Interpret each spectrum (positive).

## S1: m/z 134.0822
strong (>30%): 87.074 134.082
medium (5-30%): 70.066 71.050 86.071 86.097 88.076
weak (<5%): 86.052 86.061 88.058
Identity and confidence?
Low-mass fragments fit 86.097 C5H12N+, 71.050 C4H7O+, 70.066 C4H8N+. No confident formula. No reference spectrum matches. Elutes at 9.1 min. Collision energy 30.

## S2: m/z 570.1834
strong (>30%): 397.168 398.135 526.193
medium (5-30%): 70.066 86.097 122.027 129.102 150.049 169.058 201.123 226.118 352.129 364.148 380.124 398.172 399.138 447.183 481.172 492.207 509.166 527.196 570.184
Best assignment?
C21H33N5NaO10S+; most likely C21H33N5O10S as [M+Na]+. No structure assigned. This ion alone may not settle the call. Elutes at 9.1 min. Collision energy 30.
Annotated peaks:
  70.066: C4H8N+
  86.097: C5H12N+
  122.027: C3H8NO2S+
  129.102: C6H13N2O+
  150.049: C9H10S+•
  169.058: C5H10N2NaO3+
  201.123: C9H17N2O3+
  226.118: C10H16N3O3+
  481.172: C19H30N4NaO7S+ (C2H3NO3 lost)
  492.207: C20H31N5NaO8+ (CH2O2S lost)
  509.166: C20H30N4NaO8S+ (CH3NO2 lost)
  526.193: C20H33N5NaO8S+ (CO2 lost)
  570.184: precursor

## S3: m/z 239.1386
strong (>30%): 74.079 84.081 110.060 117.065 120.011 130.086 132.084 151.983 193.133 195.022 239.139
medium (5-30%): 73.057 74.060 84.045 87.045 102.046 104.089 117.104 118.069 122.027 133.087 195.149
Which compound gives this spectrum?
Tentative composition C12H19N2O3+. Elutes at 9.0 min. Collision energy 30.
Annotated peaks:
  74.060: C3H8NO+ (C9H11NO2 lost)
  84.045: C4H6NO+ (C8H13NO2 lost)
  84.081: C5H10N+ (C7H9NO3 lost)
  87.045: C4H7O2+ (C8H12N2O lost)
  102.046: C8H6+•
  110.060: C6H8NO+ (C6H11NO2 lost)
  117.065: C4H9N2O2+ (C8H10O lost)
  130.086: C6H12NO2+ (C6H7NO lost)
  193.133: C11H17N2O+ (CH2O2 lost)
  195.149: C11H19N2O+ (CO2 lost)
  239.139: precursor
Ranked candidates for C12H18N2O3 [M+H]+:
  15% 2-amino-6-(2-methyl-4-oxopyridin-1-yl)hexanoic acid, Cc1cc(=O)ccn1CCCCC(N)C(=O)O
  5% phenyl 2-amino-6-(hydroxyamino)hexanoate, NC(CCCCNO)C(=O)Oc1ccccc1
  80% none of these

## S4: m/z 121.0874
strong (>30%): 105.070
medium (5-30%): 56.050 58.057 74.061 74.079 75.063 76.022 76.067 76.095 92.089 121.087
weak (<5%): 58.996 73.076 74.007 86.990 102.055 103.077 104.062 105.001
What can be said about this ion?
Losses from the precursor: CH3NO to 76.067. Low-mass fragments fit 105.070 C8H9+. No confident formula. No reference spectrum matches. Elutes at 9.1 min. Collision energy 30.

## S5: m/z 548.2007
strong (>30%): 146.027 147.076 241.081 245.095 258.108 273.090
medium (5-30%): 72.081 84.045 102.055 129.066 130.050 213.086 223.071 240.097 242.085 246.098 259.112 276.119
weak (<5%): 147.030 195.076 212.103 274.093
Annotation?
Tentative composition C21H34N5O10S+. Elutes at 9.1 min. Collision energy 30.
Annotated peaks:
  72.081: C4H10N+
  84.045: C4H6NO+
  102.055: C4H8NO2+
  129.066: C5H9N2O2+
  130.050: C5H8NO3+
  146.027: C5H8NO2S+
  147.076: C5H11N2O3+
  195.076: C9H11N2O3+
  212.103: C9H14N3O3+
  213.086: C9H13N2O4+
  223.071: C10H11N2O4+
  240.097: C10H14N3O4+
  241.081: C10H13N2O5+
  258.108: C10H16N3O5+
  276.119: C10H18N3O6+

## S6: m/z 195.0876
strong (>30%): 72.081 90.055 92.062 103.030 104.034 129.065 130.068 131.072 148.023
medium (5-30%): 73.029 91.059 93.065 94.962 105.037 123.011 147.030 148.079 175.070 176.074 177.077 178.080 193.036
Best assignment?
Losses from the precursor: H2O to 177.077, CH2O2 + H2O to 131.072. Low-mass fragments fit 90.055 C3H8NO2+, 73.029 C3H5O2+, 72.081 C4H10N+. No confident formula. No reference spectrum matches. Elutes at 9.0 min. Collision energy 30.

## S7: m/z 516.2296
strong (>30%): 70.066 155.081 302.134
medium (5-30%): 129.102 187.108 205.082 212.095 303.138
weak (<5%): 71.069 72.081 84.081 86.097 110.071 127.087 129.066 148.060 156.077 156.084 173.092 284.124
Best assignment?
Low-mass fragments fit 155.081 C7H11N2O2+, 129.102 C6H13N2O+, 70.066 C4H8N+. Possible markers: 70.066 (proline immonium). No confident formula. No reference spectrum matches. Elutes at 9.0 min. Collision energy 30.

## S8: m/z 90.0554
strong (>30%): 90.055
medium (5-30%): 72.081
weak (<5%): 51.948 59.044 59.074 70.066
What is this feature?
No confident formula. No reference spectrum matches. Elutes at 9.1 min. Collision energy 30.

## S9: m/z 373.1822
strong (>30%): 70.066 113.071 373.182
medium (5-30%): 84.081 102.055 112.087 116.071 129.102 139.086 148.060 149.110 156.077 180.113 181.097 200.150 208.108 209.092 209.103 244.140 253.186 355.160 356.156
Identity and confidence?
Losses from the precursor: C5H7NO3 to 244.140. Low-mass fragments fit 156.077 C6H10N3O2+, 139.086 C7H11N2O+, 129.102 C6H13N2O+, 116.071 C5H10NO2+, 113.071 C5H9N2O+, 112.087 C5H10N3+, 102.055 C4H8NO2+, 84.081 C5H10N+. Possible markers: 84.081 (lysine or pipecolate immonium). No confident formula. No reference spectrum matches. The spectrum may be mixed. Elutes at 9.0 min. Collision energy 30.

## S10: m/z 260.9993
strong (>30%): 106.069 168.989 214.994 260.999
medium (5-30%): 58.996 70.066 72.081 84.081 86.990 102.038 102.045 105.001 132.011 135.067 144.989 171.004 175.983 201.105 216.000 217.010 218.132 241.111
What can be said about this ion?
Losses from the precursor: CO2 to 217.010, CH2O2 to 214.994. No confident formula. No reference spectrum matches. Elutes at 9.1 min. Collision energy 30.

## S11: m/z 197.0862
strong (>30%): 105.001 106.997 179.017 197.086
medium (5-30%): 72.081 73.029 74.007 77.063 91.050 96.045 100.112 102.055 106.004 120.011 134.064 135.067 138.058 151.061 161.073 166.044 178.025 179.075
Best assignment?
Losses from the precursor: H2O to 179.075, CH5N to 166.044. Low-mass fragments fit 135.067 C6H7N4+. No confident formula. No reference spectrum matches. Elutes at 9.2 min. Collision energy 30.

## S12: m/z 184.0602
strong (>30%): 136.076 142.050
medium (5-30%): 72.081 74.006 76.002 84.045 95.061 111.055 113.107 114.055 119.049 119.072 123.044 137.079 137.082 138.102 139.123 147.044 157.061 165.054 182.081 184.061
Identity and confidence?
Tentative composition C8H10NO4+. Elutes at 8.9 min. Collision energy 30.

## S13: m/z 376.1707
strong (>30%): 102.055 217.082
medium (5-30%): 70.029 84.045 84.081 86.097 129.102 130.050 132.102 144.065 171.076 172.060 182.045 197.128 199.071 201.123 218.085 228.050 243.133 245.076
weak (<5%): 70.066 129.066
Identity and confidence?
[M+H]+ of C15H25N3O8; a weak lead is Asp-Glu-Leu, CC(C)CC(NC(=O)C(CCC(=O)O)NC(=O)C(N)CC(=O)O)C(=O)O or something close to it. Elutes at 9.0 min. Collision energy 30.
Annotated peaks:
  70.029: C3H4NO+
  70.066: C4H8N+
  84.045: C4H6NO+
  84.081: C5H10N+
  86.097: C5H12N+
  102.055: C4H8NO2+
  129.066: C5H9N2O2+
  129.102: C6H13N2O+
  130.050: C5H8NO3+
  132.102: C6H14NO2+
  144.065: C6H10NO3+
  171.076: C7H11N2O3+
  172.060: C7H10NO4+
  182.045: C8H8NO4+ (C7H18N2O4 lost)
  197.128: C10H17N2O2+ (C5H9NO6 lost)
  199.071: C8H11N2O4+ (C7H15NO4 lost)
  201.123: C9H17N2O3+ (C6H9NO5 lost)
  217.082: C8H13N2O5+ (C7H13NO3 lost)
  228.050: C9H10NO6+ (C6H16N2O2 lost)
  243.133: C11H19N2O4+ (C4H7NO4 lost)
  245.076: C9H13N2O6+ (C6H13NO2 lost)
Ranked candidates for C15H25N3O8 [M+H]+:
  9% Asp-Glu-Ile, CCC(C)C(NC(=O)C(CCC(=O)O)NC(=O)C(N)CC(=O)O)C(=O)O
  8% Asp-Glu-Leu, CC(C)CC(NC(=O)C(CCC(=O)O)NC(=O)C(N)CC(=O)O)C(=O)O
  83% none of these

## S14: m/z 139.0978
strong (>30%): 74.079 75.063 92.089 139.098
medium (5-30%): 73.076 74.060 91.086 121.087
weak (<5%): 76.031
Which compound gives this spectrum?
Losses from the precursor: H2O to 121.087. Low-mass fragments fit 74.060 C3H8NO+. No confident formula. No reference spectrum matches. Elutes at 9.0 min. Collision energy 30.

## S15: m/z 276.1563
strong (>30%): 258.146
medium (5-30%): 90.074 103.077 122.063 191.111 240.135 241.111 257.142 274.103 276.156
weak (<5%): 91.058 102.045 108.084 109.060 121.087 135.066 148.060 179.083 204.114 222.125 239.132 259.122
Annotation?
Losses from the precursor: H2O to 258.146, 2 H2O to 240.135. Ranked ion formulas (unconfirmed): C14H23NNaO3+ (score 0.20, explains 36%). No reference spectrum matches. Elutes at 9.1 min. Collision energy 30.

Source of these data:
Organism or sample type: Mus musculus gut microbiota
MS platform: Thermo Q Exactive Orbitrap
Treatment: 13C-inulin
Time: 24 h
Method: HILIC positive mode
Dose: 4 g/L
Material: culture medium of fecal microbiota
Run details: chromatography: HILIC; SeQuant ZIC-HILIC (150 x 2.1mm, 5um)
Title: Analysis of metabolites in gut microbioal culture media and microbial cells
